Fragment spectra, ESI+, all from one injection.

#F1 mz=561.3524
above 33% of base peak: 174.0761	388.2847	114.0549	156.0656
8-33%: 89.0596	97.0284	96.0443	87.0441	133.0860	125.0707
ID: Low-mass fragments fit 156.0656 C7H10NO3+, 114.0549 C5H8NO2+, 89.0596 C4H9O2+, 87.0441 C4H7O2+. Commonly read as 89.0596 (polyethylene glycol unit), though other structures fit. Ranked ion formulas (unconfirmed): C31H49N2O7+, score 0.28. RT 4.6 min.

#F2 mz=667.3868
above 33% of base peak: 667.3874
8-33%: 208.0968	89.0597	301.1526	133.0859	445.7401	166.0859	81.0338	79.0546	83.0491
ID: Low-mass fragments fit 89.0597 C4H9O2+, 81.0338 C5H5O+, 79.0546 C6H7+. Commonly read as 89.0597 (polyethylene glycol unit), though other structures fit. RT 4.6 min.

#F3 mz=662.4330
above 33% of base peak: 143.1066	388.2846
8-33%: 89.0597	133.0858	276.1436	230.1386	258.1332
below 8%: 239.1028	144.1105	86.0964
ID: Likely CCCCCC(=O)OCCOCCOCCOCCOCCOCCOCCOCCOCCOCCOCCOCCO (C30H60O14, [M+NH4]+). Confidence 0.71. RT 4.6 min.
Candidates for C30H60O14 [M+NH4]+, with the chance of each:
  CCCCCC(=O)OCCOCCOCCOCCOCCOCCOCCOCCOCCOCCOCCOCCO: 71%
  something else: 29%

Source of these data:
Organism or sample type: Homo sapiens
Mass spectrometer: Q Exactive
Study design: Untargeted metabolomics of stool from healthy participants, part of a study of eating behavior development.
Extract: ethanol-water (9:1)
Method: C18 RP-UHPLC, Q Exactive, positive mode
Material: stool
Clinical group: healthy
Dataset: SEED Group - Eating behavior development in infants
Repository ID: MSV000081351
